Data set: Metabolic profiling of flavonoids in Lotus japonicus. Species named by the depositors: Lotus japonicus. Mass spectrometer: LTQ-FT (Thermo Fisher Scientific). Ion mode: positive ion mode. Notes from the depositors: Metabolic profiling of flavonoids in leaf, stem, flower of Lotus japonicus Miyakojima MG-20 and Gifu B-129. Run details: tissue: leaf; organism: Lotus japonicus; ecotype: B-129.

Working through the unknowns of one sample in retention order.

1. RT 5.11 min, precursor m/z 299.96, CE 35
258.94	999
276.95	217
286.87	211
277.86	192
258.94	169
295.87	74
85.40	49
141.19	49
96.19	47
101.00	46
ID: Probably not a sample metabolite as such: salt cluster ion, C6H10NO5Na2K2+. A better scan would help confirm this. Confidence 0.93.

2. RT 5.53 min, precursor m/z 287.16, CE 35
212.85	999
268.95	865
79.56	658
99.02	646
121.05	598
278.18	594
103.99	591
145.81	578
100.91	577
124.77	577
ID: Best ion formula, uncertain: C18H23O3+. The call may need more than this one scan.

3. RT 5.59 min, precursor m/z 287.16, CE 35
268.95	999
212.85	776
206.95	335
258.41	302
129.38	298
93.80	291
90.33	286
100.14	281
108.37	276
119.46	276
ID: Best ion formula, uncertain: C13H23N2O5+. The call may need more than this one scan.

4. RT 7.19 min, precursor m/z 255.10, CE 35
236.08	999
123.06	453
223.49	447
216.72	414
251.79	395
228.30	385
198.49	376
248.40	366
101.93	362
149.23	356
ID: Best ion formula, uncertain: C11H15N2O5+. The call may need more than this one scan.

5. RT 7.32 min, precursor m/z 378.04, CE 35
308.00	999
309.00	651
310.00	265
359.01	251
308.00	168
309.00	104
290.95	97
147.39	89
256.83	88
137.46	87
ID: Ion formula C15H17Cl3N3O2+; adduct and structure open. The selected precursor is its M+2 isotope peak.

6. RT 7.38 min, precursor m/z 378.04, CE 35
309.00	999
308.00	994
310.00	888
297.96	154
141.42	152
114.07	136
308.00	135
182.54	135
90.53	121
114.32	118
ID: Best ion formula, uncertain: C15H17Cl3N3O2+. The selected precursor is its M+2 isotope peak.

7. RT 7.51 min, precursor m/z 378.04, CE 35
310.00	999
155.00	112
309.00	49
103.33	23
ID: Ion formula C15H17Cl3N3O2+; adduct and structure open. The selected precursor is its M+2 isotope peak.

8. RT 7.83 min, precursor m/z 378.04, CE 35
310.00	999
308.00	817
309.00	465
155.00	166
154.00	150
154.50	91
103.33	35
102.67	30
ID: Ion formula C15H17Cl3N3O2+; adduct and structure open. The selected precursor is its M+2 isotope peak.

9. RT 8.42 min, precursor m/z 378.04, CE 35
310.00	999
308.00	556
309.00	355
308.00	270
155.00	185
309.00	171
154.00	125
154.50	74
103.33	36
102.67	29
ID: Best ion formula, uncertain: C15H17Cl3N3O2+. The selected precursor is its M+2 isotope peak.

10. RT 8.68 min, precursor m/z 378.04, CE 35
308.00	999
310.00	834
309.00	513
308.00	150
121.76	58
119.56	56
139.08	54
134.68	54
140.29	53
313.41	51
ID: Ion formula C15H17Cl3N3O2+; adduct and structure open. The selected precursor is its M+2 isotope peak.

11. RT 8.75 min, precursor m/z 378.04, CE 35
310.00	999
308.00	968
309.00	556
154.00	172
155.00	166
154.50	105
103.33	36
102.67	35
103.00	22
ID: Ion formula C15H17Cl3N3O2+; adduct and structure open. The selected precursor is its M+2 isotope peak.

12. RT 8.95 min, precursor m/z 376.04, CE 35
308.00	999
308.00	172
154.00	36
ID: Likely Prochloraz, CCCN(CCOc1c(Cl)cc(Cl)cc1Cl)C(=O)n1ccnc1 (C15H16Cl3N3O2, [M+H]+). Likely class: Phenol ethers. A better scan would help confirm this. Confidence 0.88.
Chance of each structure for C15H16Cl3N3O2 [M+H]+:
  Prochloraz, CCCN(CCOc1c(Cl)cc(Cl)cc1Cl)C(=O)n1ccnc1 0.88
  none of these 0.12

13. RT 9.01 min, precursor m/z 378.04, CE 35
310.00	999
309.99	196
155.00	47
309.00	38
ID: Ion formula C15H17Cl3N3O2+; adduct and structure open. The selected precursor is its M+2 isotope peak.

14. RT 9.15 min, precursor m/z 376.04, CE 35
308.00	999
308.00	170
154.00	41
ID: Likely Prochloraz, CCCN(CCOc1c(Cl)cc(Cl)cc1Cl)C(=O)n1ccnc1 (C15H16Cl3N3O2, [M+H]+). A better scan would help confirm this. Confidence 0.88.
Chance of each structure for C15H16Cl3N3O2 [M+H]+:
  Prochloraz, CCCN(CCOc1c(Cl)cc(Cl)cc1Cl)C(=O)n1ccnc1 0.88
  none of these 0.12

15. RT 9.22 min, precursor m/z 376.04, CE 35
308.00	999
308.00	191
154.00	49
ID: C15H16Cl3N3O2, seen as [M+H]+; assigned to Prochloraz, CCCN(CCOc1c(Cl)cc(Cl)cc1Cl)C(=O)n1ccnc1. A better scan would help confirm this. Confidence 0.91.
Chance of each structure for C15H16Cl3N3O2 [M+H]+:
  Prochloraz, CCCN(CCOc1c(Cl)cc(Cl)cc1Cl)C(=O)n1ccnc1 0.91
  none of these 0.09

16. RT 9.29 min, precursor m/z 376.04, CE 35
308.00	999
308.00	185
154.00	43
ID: C15H16Cl3N3O2, seen as [M+H]+; assigned to Prochloraz, CCCN(CCOc1c(Cl)cc(Cl)cc1Cl)C(=O)n1ccnc1. A better scan would help confirm this. Confidence 0.91.
Chance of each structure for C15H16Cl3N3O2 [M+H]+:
  Prochloraz, CCCN(CCOc1c(Cl)cc(Cl)cc1Cl)C(=O)n1ccnc1 0.91
  none of these 0.09

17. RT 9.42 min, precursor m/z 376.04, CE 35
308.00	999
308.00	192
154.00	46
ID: Likely Prochloraz, CCCN(CCOc1c(Cl)cc(Cl)cc1Cl)C(=O)n1ccnc1 (C15H16Cl3N3O2, [M+H]+). Likely class: Phenol ethers. A better scan would help confirm this. Confidence 0.88.
Chance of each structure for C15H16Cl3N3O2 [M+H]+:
  Prochloraz, CCCN(CCOc1c(Cl)cc(Cl)cc1Cl)C(=O)n1ccnc1 0.88
  none of these 0.12

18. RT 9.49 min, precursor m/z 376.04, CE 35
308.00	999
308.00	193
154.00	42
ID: C15H16Cl3N3O2, seen as [M+H]+; assigned to Prochloraz, CCCN(CCOc1c(Cl)cc(Cl)cc1Cl)C(=O)n1ccnc1. A better scan would help confirm this. Confidence 0.91.
Chance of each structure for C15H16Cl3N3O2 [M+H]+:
  Prochloraz, CCCN(CCOc1c(Cl)cc(Cl)cc1Cl)C(=O)n1ccnc1 0.91
  none of these 0.09

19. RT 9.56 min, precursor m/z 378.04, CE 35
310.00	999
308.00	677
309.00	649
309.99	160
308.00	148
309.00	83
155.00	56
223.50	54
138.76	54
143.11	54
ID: Best ion formula, uncertain: C15H17Cl3N3O2+. The selected precursor is its M+2 isotope peak.

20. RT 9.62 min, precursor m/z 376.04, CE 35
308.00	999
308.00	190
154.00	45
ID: C15H16Cl3N3O2, seen as [M+H]+; assigned to Prochloraz, CCCN(CCOc1c(Cl)cc(Cl)cc1Cl)C(=O)n1ccnc1. A better scan would help confirm this. Confidence 0.91.
Chance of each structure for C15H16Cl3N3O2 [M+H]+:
  Prochloraz, CCCN(CCOc1c(Cl)cc(Cl)cc1Cl)C(=O)n1ccnc1 0.91
  none of these 0.09

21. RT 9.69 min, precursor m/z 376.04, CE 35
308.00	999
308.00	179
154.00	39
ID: C15H16Cl3N3O2, seen as [M+H]+; assigned to Prochloraz, CCCN(CCOc1c(Cl)cc(Cl)cc1Cl)C(=O)n1ccnc1. A better scan would help confirm this. Confidence 0.91.
Chance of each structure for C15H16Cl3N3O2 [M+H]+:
  Prochloraz, CCCN(CCOc1c(Cl)cc(Cl)cc1Cl)C(=O)n1ccnc1 0.91
  none of these 0.09

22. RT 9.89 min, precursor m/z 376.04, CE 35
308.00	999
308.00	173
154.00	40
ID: Likely Prochloraz, CCCN(CCOc1c(Cl)cc(Cl)cc1Cl)C(=O)n1ccnc1 (C15H16Cl3N3O2, [M+H]+). Likely class: Phenol ethers. A better scan would help confirm this. Confidence 0.88.
Chance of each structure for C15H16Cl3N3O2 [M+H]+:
  Prochloraz, CCCN(CCOc1c(Cl)cc(Cl)cc1Cl)C(=O)n1ccnc1 0.88
  none of these 0.12

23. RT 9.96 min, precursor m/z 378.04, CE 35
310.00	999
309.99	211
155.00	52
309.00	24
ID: Ion formula C15H17Cl3N3O2+; adduct and structure open. The selected precursor is its M+2 isotope peak.

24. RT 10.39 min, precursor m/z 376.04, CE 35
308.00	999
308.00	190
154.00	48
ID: C15H16Cl3N3O2, seen as [M+H]+; assigned to Prochloraz, CCCN(CCOc1c(Cl)cc(Cl)cc1Cl)C(=O)n1ccnc1. A better scan would help confirm this. Confidence 0.91.
Chance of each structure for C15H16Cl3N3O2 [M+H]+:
  Prochloraz, CCCN(CCOc1c(Cl)cc(Cl)cc1Cl)C(=O)n1ccnc1 0.91
  none of these 0.09

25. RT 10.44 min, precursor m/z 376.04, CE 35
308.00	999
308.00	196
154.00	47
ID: C15H16Cl3N3O2, seen as [M+H]+; assigned to Prochloraz, CCCN(CCOc1c(Cl)cc(Cl)cc1Cl)C(=O)n1ccnc1. A better scan would help confirm this. Confidence 0.91.
Chance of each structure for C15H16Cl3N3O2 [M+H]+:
  Prochloraz, CCCN(CCOc1c(Cl)cc(Cl)cc1Cl)C(=O)n1ccnc1 0.91
  none of these 0.09

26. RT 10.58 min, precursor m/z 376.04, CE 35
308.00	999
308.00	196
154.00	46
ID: C15H16Cl3N3O2, seen as [M+H]+; assigned to Prochloraz, CCCN(CCOc1c(Cl)cc(Cl)cc1Cl)C(=O)n1ccnc1. A better scan would help confirm this. Confidence 0.91.
Chance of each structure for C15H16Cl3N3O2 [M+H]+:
  Prochloraz, CCCN(CCOc1c(Cl)cc(Cl)cc1Cl)C(=O)n1ccnc1 0.91
  none of these 0.09

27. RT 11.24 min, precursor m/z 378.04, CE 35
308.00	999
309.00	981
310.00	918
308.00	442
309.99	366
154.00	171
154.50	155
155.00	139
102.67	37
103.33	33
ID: Best ion formula, uncertain: C15H17Cl3N3O2+. The selected precursor is its M+2 isotope peak.

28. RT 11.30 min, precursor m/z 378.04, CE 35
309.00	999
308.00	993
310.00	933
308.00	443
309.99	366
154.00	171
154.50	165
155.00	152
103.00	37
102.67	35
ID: Best ion formula, uncertain: C15H17Cl3N3O2+. The selected precursor is its M+2 isotope peak.

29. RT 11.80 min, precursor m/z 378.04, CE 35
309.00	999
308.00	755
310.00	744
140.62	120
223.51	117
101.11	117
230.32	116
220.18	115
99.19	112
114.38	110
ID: Best ion formula, uncertain: C15H17Cl3N3O2+. The selected precursor is its M+2 isotope peak.

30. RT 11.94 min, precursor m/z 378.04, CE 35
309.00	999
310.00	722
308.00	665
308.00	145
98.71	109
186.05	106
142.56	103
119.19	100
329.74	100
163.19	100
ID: Best ion formula, uncertain: C15H17Cl3N3O2+. The selected precursor is its M+2 isotope peak.

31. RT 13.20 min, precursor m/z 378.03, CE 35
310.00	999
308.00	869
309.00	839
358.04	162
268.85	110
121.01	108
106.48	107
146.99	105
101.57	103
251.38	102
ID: Ion formula C15H17Cl3N3O2+; adduct and structure open. The selected precursor is its M+2 isotope peak.

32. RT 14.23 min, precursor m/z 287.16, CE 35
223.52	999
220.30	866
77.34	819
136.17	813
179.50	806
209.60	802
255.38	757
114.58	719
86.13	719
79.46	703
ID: Best ion formula, uncertain: C13H23N2O5+. The call may need more than this one scan.

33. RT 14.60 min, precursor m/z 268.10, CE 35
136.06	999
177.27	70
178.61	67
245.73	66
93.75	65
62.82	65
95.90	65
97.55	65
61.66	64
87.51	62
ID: Best ion formula, uncertain: C10H14N5O4+. The call may need more than this one scan. Confidence 0.83.
Chance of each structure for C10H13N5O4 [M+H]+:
  Adenosine, Nc1ncnc2c1ncn2C1OC(CO)C(O)C1O 0.38
  5-[(6-aminopurin-9-yl)methyl]oxolane-2,3,4-triol, Nc1ncnc2c1ncn2CC1OC(O)C(O)C1O 0.03
  none of these 0.59

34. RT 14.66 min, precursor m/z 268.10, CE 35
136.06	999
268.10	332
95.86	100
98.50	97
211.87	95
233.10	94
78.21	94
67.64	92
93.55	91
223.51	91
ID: Best ion formula, uncertain: C10H14N5O4+. The call may need more than this one scan. Confidence 0.84.
Chance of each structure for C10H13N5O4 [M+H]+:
  Adenosine, Nc1ncnc2c1ncn2C1OC(CO)C(O)C1O 0.49
  none of these 0.51
